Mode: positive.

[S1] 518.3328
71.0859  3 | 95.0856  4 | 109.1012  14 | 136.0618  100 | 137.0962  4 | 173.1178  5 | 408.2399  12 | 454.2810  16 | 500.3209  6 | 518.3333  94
Small ions: 173.1178 C9H17O3+, 136.0618 C5H6N5+, 109.1012 C8H13+. Ranked ion formulas (unconfirmed): C27H44N5O5+ (97% of fragment height). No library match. Observed at 9.6 min.

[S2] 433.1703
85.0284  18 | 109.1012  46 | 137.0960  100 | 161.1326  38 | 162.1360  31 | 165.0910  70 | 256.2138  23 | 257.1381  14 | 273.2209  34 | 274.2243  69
Ion formula probably C19H29O11+. Observed at 9.6 min.
Assigned peaks: 257.1381 C13H21O5+ (C6H8O6 lost); 165.0910 C10H13O2+; 161.1326 C12H17+; 137.0960 C9H13O+; 109.1012 C8H13+; 85.0284 C4H5O2+

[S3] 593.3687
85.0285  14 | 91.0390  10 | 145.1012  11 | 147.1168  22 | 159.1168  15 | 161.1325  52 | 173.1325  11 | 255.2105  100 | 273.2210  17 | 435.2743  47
C33H53O9+; most likely C33H52O9 as [M+H]+. No structure assigned. Observed at 9.7 min.
Assigned peaks: 435.2743 C25H39O6+ (C8H14O3 lost); 273.2210 C19H29O+; 255.2105 C19H27+; 173.1325 C13H17+; 161.1325 C12H17+; 159.1168 C12H15+; 147.1168 C11H15+; 145.1012 C11H13+; 91.0390 C3H7O3+; 85.0285 C4H5O2+

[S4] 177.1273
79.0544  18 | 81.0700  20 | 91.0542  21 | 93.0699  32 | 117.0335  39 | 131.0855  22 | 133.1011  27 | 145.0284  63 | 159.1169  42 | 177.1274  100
The ion is C12H17O+. Observed at 9.7 min.
Assigned peaks: 177.1274 C12H17O+ (precursor); 159.1169 C12H15+ (H2O lost); 133.1011 C10H13+ (C2H4O lost); 131.0855 C10H11+ (C2H6O lost); 93.0699 C7H9+ (C5H8O lost); 91.0542 C7H7+ (C5H10O lost); 81.0700 C6H9+ (C6H8O lost); 79.0544 C6H7+ (C6H10O lost)

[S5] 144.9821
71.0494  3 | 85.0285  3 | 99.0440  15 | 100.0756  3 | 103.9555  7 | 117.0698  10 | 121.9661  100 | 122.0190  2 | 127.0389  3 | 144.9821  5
Likely inorganic or metal-containing ion. This scan alone may not settle the call. Observed at 9.8 min.

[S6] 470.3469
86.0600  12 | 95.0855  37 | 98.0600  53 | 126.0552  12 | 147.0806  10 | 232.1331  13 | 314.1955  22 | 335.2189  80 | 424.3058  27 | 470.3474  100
Losses from the precursor: C2H6O to 424.3058. Small ions: 126.0552 C6H8NO2+, 98.0600 C5H8NO+, 95.0855 C7H11+, 86.0600 C4H8NO+. Formula: undetermined. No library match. Observed at 9.8 min.

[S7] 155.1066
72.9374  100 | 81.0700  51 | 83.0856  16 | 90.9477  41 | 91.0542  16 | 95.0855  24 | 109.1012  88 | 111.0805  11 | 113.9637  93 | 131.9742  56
C9H15O2+; most likely C9H14O2 as [M+H]+. No structure assigned. Much of the strong signal is not assigned to this ion. Observed at 9.8 min.

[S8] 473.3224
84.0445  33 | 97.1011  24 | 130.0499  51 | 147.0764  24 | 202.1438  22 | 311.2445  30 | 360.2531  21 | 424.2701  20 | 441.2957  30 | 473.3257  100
Losses from the precursor: CH4O to 441.2957. Small ions: 147.0764 C5H11N2O3+, 130.0499 C5H8NO3+, 97.1011 C7H13+, 84.0445 C4H6NO+. Formula: undetermined. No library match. Observed at 9.8 min.

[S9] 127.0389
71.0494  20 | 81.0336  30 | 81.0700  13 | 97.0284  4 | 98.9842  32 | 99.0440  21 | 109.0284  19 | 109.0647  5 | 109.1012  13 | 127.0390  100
The ion is C6H7O3+. Observed at 9.9 min.
Assigned peaks: 127.0390 C6H7O3+ (precursor); 109.0284 C6H5O2+ (H2O lost); 99.0440 C5H7O2+ (CO lost); 97.0284 C5H5O2+ (CH2O lost); 81.0336 C5H5O+ (CH2O2 lost); 71.0494 C4H7O+ (C2O2 lost)

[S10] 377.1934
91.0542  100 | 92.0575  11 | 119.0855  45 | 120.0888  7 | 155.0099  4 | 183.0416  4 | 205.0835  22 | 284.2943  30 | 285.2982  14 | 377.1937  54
Ion formula probably C19H30NaO6+. Observed at 9.9 min.
Assigned peaks: 377.1937 C19H30NaO6+ (precursor); 205.0835 C10H14NaO3+ (C9H16O3 lost); 119.0855 C9H11+; 91.0542 C7H7+

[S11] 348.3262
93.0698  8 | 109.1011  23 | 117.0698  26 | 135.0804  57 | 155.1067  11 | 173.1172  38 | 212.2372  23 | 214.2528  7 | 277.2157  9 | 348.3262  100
The ion is C23H42NO+. Class: Benzene and substituted derivatives. This scan alone may not settle the call. Observed at 9.9 min.
Assigned peaks: 348.3262 C23H42NO+ (precursor); 214.2528 C14H32N+ (C9H10O lost); 212.2372 C14H30N+ (C9H12O lost); 135.0804 C9H11O+; 117.0698 C9H9+; 109.1011 C8H13+; 93.0698 C7H9+
Structure candidates for C23H42NO [M]+, most likely first: 0.19 CCCCCCCCCCCC[N+](C)(C)C(C)C(O)c1ccccc1; 0.81 other

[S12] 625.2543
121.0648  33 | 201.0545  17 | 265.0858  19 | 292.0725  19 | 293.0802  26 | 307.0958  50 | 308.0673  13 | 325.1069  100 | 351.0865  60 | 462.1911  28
[M+H]+ of C36H36N2O8; best candidate, uncertain: Grossamide or its isomer, COc1cc(C2Oc3c(OC)cc(C=CC(=O)NCCc4ccc(O)cc4)cc3C2C(=O)NCCc2ccc(O)cc2)ccc1O. Observed at 10.0 min.
Assigned peaks: 462.1911 C27H28NO6+ (C9H9NO2 lost); 351.0865 C20H15O6+; 325.1069 C19H17O5+; 308.0673 C18H12O5+•; 307.0958 C19H15O4+; 293.0802 C18H13O4+; 292.0725 C18H12O4+•; 265.0858 C17H13O3+; 201.0545 C12H9O3+; 121.0648 C8H9O+
Structure candidates for C36H36N2O8 [M+H]+, most likely first: 0.54 Grossamide or its isomer, COc1cc(C2Oc3c(OC)cc(C=CC(=O)NCCc4ccc(O)cc4)cc3C2C(=O)NCCc2ccc(O)cc2)ccc1O; 0.03 COc1cc(C=C(C(=O)NCCc2ccc(O)cc2)C(=Cc2ccc(O)c(OC)c2)C(=O)NCCc2ccc(O)cc2)ccc1O; 0.43 other

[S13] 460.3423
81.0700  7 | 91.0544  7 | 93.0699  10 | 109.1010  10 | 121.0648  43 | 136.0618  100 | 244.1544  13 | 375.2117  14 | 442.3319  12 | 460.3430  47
The ion is C28H46NO4+. Observed at 10.0 min.

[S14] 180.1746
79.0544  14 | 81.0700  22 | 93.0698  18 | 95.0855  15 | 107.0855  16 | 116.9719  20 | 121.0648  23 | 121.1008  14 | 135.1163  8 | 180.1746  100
The ion is C12H22N+. May be an in-source fragment. Observed at 10.0 min.
Assigned peaks: 180.1746 C12H22N+ (precursor); 135.1163 C10H15+ (C2H7N lost); 121.1008 C9H13+ (C3H9N lost); 107.0855 C8H11+ (C4H11N lost); 95.0855 C7H11+ (C5H11N lost); 93.0698 C7H9+ (C5H13N lost); 81.0700 C6H9+ (C6H13N lost); 79.0544 C6H7+ (C6H15N lost)

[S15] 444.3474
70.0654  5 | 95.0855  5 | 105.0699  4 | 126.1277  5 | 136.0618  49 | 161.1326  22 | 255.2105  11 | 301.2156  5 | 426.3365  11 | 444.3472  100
C28H46NO3+; most likely C28H45NO3 as [M+H]+. No structure assigned. Class: Steroids and steroid derivatives. Observed at 10.0 min.
Assigned peaks: 444.3472 C28H46NO3+ (precursor); 426.3365 C28H44NO2+ (H2O lost); 301.2156 C20H29O2+ (C8H17NO lost); 255.2105 C19H27+ (C9H19NO3 lost); 161.1326 C12H17+; 126.1277 C8H16N+; 105.0699 C8H9+; 95.0855 C7H11+; 70.0654 C4H8N+
Structure candidates for C28H45NO3 [M+H]+, most likely first: 0.19 CC1CCC2(OC3CC4C5CCC6CC(O)CCC6(C)C5CCC4(C)C3C2C)N(C=O)C1; 0.07 CC1CCC2(NC1)OC1CC3C4CCC5CC(OC=O)CCC5(C)C4CCC3(C)C1C2C (in silico); 0.74 other

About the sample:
Source: Solanum lycopersicum
Acquired on: Q Exactive
Preparation in this study: Extraction with methanol-water (1:1), amitriptyline internal standard, Scherzo column, Q Exactive, positive electrospray ionization.
Sample: method: Scherzo column, positive ESI, Q Exactive; time: 48h; extract: methanol-water (1:1); material: Seedling
Dataset: Tomato Endophyte Positive Mode
MassIVE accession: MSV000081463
